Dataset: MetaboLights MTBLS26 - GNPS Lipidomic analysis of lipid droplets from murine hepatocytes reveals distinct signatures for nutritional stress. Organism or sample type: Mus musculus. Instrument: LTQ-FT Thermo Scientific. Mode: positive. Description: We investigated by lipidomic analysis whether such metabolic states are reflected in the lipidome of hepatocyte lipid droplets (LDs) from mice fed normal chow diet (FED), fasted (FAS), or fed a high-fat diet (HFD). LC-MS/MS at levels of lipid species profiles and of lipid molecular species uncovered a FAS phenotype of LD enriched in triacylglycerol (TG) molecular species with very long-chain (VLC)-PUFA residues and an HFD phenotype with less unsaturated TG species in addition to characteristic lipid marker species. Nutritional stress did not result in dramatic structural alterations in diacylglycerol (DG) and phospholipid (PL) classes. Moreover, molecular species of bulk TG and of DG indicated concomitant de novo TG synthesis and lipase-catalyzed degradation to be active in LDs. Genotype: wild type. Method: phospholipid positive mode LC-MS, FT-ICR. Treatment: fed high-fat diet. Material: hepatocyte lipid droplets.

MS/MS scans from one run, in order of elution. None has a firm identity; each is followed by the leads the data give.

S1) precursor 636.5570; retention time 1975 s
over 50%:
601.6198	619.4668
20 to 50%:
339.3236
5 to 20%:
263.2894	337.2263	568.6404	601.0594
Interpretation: Tentative composition C39H74NO5+. This scan alone may not settle the call. Much of the strong signal is not assigned to this ion.

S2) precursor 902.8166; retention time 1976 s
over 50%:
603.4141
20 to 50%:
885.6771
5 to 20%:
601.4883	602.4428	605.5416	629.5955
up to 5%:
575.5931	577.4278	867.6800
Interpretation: Tentative composition C57H108NO6+. Much of the strong signal is not assigned to this ion.

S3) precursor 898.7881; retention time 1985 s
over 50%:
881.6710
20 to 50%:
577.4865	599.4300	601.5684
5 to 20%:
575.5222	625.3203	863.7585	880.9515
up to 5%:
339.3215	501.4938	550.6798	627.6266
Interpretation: Tentative composition C57H104NO6+. Much of the strong signal is not assigned to this ion.

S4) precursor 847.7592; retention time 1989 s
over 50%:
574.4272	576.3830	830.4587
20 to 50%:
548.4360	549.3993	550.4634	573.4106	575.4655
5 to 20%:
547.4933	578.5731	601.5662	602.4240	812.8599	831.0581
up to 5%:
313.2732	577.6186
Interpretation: Tentative composition C53H100NO6+. The selected precursor is its M+1 isotope peak.

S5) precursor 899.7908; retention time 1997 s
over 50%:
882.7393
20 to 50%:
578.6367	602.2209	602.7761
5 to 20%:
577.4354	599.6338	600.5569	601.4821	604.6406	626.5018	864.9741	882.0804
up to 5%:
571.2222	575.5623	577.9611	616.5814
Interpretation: Tentative composition C57H104NO6+. The selected precursor is its M+1 isotope peak.

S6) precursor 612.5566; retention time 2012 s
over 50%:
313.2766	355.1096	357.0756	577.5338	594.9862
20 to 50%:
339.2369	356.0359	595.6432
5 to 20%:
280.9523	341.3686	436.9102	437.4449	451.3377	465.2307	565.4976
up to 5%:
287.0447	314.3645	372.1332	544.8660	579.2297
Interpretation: Tentative composition C37H74NO5+. Much of the strong signal is not assigned to this ion.

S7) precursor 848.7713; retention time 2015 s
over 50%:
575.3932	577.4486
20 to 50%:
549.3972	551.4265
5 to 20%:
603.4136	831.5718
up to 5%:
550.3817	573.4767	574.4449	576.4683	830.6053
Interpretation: Tentative composition C53H102NO6+. This scan alone may not settle the call. Much of the strong signal is not assigned to this ion.

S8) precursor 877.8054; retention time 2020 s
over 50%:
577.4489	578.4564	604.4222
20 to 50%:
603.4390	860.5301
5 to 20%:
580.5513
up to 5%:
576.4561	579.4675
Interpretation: Tentative composition C55H106NO6+. The selected precursor is its M+1 isotope peak.

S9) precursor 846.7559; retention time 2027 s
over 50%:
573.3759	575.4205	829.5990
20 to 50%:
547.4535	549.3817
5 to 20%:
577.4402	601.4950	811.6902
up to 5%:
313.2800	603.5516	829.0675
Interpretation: Tentative composition C53H100NO6+. Much of the strong signal is not assigned to this ion.

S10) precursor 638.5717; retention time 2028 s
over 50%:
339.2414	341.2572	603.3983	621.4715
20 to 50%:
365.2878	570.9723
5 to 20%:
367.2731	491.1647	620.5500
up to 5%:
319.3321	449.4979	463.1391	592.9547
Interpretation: Tentative composition C39H76NO5+. This scan alone may not settle the call. Much of the strong signal is not assigned to this ion.

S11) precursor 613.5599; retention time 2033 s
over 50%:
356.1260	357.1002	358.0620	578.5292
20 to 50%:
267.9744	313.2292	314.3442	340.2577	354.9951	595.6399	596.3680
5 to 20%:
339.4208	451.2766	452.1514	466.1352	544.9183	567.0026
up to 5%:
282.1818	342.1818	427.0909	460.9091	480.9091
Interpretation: Tentative composition C37H74NO5+. The selected precursor is its M+1 isotope peak.

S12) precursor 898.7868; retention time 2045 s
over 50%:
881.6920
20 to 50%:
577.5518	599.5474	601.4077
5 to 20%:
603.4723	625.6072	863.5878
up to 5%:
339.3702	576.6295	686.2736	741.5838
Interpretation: Ion formula C57H104NO6+; adduct and structure open. This scan alone may not settle the call. Much of the strong signal is not assigned to this ion.

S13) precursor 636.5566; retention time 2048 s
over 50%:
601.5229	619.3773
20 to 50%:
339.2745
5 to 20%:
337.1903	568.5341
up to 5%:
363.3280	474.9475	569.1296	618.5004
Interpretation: Tentative composition C39H74NO5+.
Annotated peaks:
- 568.5341 C35H70NO4+ loss of C4H4O
- 601.5229 C39H69O4+ loss of H2O + NH3

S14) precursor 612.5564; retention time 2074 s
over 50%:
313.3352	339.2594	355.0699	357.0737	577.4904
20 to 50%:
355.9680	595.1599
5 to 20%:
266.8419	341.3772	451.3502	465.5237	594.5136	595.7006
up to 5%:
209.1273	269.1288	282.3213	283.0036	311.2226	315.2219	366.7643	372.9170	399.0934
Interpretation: Tentative composition C37H74NO5+. This scan alone may not settle the call. Much of the strong signal is not assigned to this ion.

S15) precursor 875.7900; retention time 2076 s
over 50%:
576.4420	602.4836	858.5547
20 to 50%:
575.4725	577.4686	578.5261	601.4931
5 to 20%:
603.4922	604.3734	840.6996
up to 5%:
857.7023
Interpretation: Tentative composition C55H104NO6+. The selected precursor is its M+1 isotope peak.
